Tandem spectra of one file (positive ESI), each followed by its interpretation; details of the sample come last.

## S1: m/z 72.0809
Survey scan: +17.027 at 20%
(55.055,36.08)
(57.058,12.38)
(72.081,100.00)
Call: The ion is C4H10N+. May be an in-source fragment. Eluted at 11.6 min. CE 30.
Assigned peaks: 72.081 C4H10N+ (precursor); 55.055 C4H7+ (loss of NH3)

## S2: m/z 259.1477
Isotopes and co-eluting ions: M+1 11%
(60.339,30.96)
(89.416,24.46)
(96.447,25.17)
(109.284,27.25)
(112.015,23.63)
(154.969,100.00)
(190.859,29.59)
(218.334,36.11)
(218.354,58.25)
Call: Likely inorganic or metal-containing ion. This scan alone may not settle the call. Eluted at 11.6 min. CE 30.

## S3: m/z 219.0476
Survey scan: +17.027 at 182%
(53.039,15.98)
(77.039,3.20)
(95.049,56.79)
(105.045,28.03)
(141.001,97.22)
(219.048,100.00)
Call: Likely Diphenylsulfone, O=S(=O)(c1ccccc1)c1ccccc1 (C12H10O2S, [M+H]+). Likely class: Benzene and substituted derivatives. Eluted at 11.6 min. CE 30.
Candidates for C12H10O2S [M+H]+, with the chance of each: Diphenylsulfone, O=S(=O)(c1ccccc1)c1ccccc1, p=0.90; not listed, p=0.10
Assigned peaks: 219.048 C12H11O2S+ (precursor); 141.001 C6H5O2S+ (*S(=O)(=O)c1ccccc1); 95.049 C6H7O+; 53.039 C4H5+

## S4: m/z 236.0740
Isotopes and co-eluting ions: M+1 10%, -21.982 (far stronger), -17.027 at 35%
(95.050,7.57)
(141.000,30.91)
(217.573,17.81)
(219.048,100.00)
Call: Diphenylsulfone, O=S(=O)(c1ccccc1)c1ccccc1; C12H10O2S, [M+NH4]+. No standard was run. Likely class: Benzene and substituted derivatives. Eluted at 11.6 min. CE 30.
Candidates for C12H10O2S [M+NH4]+, with the chance of each: Diphenylsulfone, O=S(=O)(c1ccccc1)c1ccccc1, p=0.95; not listed, p=0.05
Assigned peaks: 219.048 C12H11O2S+ (loss of NH3); 141.000 C6H5O2S+ (*S(=O)(=O)c1ccccc1); 95.050 C6H7O+

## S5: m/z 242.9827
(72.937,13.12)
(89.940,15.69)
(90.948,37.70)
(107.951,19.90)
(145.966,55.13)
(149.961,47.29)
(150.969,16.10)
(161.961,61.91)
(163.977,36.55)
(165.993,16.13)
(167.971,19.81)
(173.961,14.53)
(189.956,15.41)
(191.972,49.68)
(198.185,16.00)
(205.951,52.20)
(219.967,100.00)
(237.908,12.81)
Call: Likely inorganic or metal-containing ion. Eluted at 11.6 min. CE 30.

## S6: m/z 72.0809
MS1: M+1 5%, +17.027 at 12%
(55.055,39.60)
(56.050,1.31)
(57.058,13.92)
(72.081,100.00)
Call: Best ion formula, uncertain: C4H10N+. May be an in-source fragment. Eluted at 11.6 min. CE 30.
Assigned peaks: 72.081 C4H10N+ (precursor); 55.055 C4H7+ (loss of NH3)

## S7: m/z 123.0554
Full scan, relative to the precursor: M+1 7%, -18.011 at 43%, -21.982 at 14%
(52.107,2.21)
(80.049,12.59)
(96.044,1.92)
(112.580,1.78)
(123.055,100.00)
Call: Nicotinamide, NC(=O)c1cccnc1; C6H6N2O, [M+H]+. No standard was run. Likely class: Pyridines and derivatives. Eluted at 11.6 min. CE 30.
Candidates for C6H6N2O [M+H]+, with the chance of each: Nicotinamide, NC(=O)c1cccnc1, p=0.91; not listed, p=0.09
Assigned peaks: 123.055 C6H7N2O+ (precursor); 96.044 C5H6NO+ (loss of HCN); 80.049 C5H6N+ (loss of HNCO)

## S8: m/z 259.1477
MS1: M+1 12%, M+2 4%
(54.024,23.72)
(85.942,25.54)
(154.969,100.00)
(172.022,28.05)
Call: Likely inorganic or metal-containing ion. This scan alone may not settle the call. Eluted at 11.6 min. CE 30.

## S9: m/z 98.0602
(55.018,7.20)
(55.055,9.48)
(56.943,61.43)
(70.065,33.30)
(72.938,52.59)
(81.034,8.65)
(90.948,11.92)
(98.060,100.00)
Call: The ion is C5H8NO+. Another ion of the same compound would help confirm this. Eluted at 11.6 min. CE 30.

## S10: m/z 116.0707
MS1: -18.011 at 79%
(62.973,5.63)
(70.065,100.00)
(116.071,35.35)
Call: Proline, O=C(O)C1CCCN1; C5H9NO2, [M+H]+. No standard was run. Likely class: Carboxylic acids and derivatives. This scan alone may not settle the call. Eluted at 11.6 min. CE 30.
Candidates for C5H9NO2 [M+H]+, with the chance of each: Proline, O=C(O)C1CCCN1, p=0.90; not listed, p=0.10
Assigned peaks: 116.071 C5H10NO2+ (precursor); 70.065 C4H8N+ pyrrolinium (proline/pyrrolidine immonium)

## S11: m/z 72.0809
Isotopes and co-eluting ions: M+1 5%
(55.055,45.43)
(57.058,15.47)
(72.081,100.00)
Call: The ion is C4H10N+. May be an in-source fragment. Eluted at 11.7 min. CE 30.
Assigned peaks: 72.081 C4H10N+ (precursor); 55.055 C4H7+ (loss of NH3)

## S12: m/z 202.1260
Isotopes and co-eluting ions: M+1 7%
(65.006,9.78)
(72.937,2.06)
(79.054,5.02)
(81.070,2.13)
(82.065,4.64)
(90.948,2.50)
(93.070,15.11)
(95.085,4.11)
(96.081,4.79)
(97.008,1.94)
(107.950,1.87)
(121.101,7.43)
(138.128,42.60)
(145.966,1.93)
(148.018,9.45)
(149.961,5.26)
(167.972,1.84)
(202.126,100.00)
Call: Likely 9-methanesulfinylnonanenitrile, C[S+]([O-])CCCCCCCCC#N (C10H19NOS, [M+H]+). Likely class: Sulfoxides. Eluted at 11.7 min. CE 30.
Candidates for C10H19NOS [M+H]+, with the chance of each: 9-methanesulfinylnonanenitrile, C[S+]([O-])CCCCCCCCC#N, p=0.74; not listed, p=0.26
Assigned peaks: 202.126 C10H20NOS+ (precursor); 138.128 C9H16N+ (*CCCCCCCCC#N); 121.101 C9H13+ (loss of CH7NOS); 96.081 C6H10N+ (*CCCCCC#N); 95.085 C7H11+; 93.070 C7H9+; 82.065 C5H8N+ (*CCCCC#N); 81.070 C6H9+; 79.054 C6H7+; 65.006 CH5OS+

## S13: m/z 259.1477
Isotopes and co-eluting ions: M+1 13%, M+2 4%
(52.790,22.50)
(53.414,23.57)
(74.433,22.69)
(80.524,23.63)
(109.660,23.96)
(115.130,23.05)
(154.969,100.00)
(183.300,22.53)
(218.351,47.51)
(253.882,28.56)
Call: Likely inorganic or metal-containing ion. This scan alone may not settle the call. Eluted at 11.7 min. CE 30.

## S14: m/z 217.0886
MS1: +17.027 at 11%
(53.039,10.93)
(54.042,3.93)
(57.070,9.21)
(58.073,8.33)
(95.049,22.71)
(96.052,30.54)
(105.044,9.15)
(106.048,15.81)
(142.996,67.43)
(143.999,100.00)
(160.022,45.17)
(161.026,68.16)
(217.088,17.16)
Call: Reads as magnesium adduct ion (MgC4H16N3O4Na+). Eluted at 11.7 min. CE 30.

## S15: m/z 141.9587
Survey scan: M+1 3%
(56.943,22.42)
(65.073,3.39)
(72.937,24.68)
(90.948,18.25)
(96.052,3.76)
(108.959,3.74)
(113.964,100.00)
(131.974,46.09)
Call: Likely inorganic or metal-containing ion. Eluted at 11.7 min. CE 30.

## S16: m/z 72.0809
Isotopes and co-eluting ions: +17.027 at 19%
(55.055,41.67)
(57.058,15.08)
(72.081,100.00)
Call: The ion is C4H10N+. May be an in-source fragment. Eluted at 11.7 min. CE 30.
Assigned peaks: 72.081 C4H10N+ (precursor); 55.055 C4H7+ (loss of NH3)

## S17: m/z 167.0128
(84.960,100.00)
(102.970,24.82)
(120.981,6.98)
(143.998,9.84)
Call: Likely inorganic or metal-containing ion. Eluted at 11.7 min. CE 30.

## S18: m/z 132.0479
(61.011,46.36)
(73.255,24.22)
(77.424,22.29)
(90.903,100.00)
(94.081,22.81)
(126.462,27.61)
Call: Best ion formula, uncertain: C5H10NOS+. Some main peaks are unassigned, so the spectrum may be mixed. Eluted at 11.7 min. CE 30.

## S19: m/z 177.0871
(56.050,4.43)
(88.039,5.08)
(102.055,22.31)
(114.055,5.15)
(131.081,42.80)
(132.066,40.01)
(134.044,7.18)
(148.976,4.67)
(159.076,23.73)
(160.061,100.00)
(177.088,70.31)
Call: Likely 2-[2-aminoethyl(carboxymethyl)amino]acetic acid, NCCN(CC(=O)O)CC(=O)O (C6H12N2O4, [M+H]+). Likely class: Carboxylic acids and derivatives. Eluted at 11.7 min. CE 30.
Candidates for C6H12N2O4 [M+H]+, with the chance of each: 2-[2-aminoethyl(carboxymethyl)amino]acetic acid, NCCN(CC(=O)O)CC(=O)O, p=0.71; Ethylenediaminediacetic acid, O=C(O)CNCCNCC(=O)O, p=0.04; not listed, p=0.25
Assigned peaks: 177.088 C6H13N2O4+ (precursor); 160.061 C6H10NO4+ (loss of NH3); 159.076 C6H11N2O3+ (loss of H2O); 134.044 C4H8NO4+ (loss of C2H5N); 132.066 C5H10NO3+ (loss of CH3NO); 131.081 C5H11N2O2+ (loss of CH2O2); 114.055 C5H8NO2+ (loss of CH5NO2); 102.055 C4H8NO2+ (loss of C2H5NO2); 88.039 C3H6NO2+ (loss of C3H7NO2); 56.050 C3H6N+

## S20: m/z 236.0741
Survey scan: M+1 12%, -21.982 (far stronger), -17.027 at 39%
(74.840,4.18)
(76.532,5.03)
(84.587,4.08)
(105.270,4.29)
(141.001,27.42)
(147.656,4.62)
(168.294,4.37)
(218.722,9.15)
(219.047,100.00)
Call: Diphenylsulfone, O=S(=O)(c1ccccc1)c1ccccc1; C12H10O2S, [M+NH4]+. No standard was run. Likely class: Benzene and substituted derivatives. Eluted at 11.8 min. CE 30.
Candidates for C12H10O2S [M+NH4]+, with the chance of each: Diphenylsulfone, O=S(=O)(c1ccccc1)c1ccccc1, p=0.95; not listed, p=0.05
Assigned peaks: 219.047 C12H11O2S+ (loss of NH3); 141.001 C6H5O2S+ (*S(=O)(=O)c1ccccc1)

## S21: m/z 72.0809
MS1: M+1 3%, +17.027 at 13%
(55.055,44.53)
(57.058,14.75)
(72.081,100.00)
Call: The ion is C4H10N+. May be an in-source fragment. Eluted at 11.8 min. CE 30.
Assigned peaks: 72.081 C4H10N+ (precursor); 55.055 C4H7+ (loss of NH3)

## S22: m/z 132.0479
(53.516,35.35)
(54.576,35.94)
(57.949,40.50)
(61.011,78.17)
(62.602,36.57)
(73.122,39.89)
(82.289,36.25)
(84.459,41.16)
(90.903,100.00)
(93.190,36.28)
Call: Best ion formula, uncertain: C5H10NOS+. Some main peaks are unassigned, so the spectrum may be mixed. Eluted at 11.8 min. CE 30.

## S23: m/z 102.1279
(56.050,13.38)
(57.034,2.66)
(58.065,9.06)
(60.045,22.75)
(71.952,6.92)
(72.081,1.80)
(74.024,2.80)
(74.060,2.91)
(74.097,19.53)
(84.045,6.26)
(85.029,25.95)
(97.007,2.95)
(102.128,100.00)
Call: The ion is C6H16N+. The spectrum may be mixed. Eluted at 11.8 min. CE 30.

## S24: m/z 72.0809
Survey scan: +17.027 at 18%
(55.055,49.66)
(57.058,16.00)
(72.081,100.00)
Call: The ion is C4H10N+. May be an in-source fragment. Eluted at 11.8 min. CE 30.
Assigned peaks: 72.081 C4H10N+ (precursor); 55.055 C4H7+ (loss of NH3)

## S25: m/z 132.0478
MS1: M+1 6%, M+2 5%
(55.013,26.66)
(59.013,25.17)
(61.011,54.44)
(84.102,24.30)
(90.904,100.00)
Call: Best ion formula, uncertain: C5H10NOS+. Some main peaks are unassigned, so the spectrum may be mixed. Eluted at 11.9 min. CE 30.

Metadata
Organism: Arabidopsis thaliana
Instrument: Thermo Q Exactive HF hybrid Orbitrap
Material: plant tissue
Method: HILIC amide, positive mode
Project: Arabidopsis Nit1 knockout metabolomics
Accession: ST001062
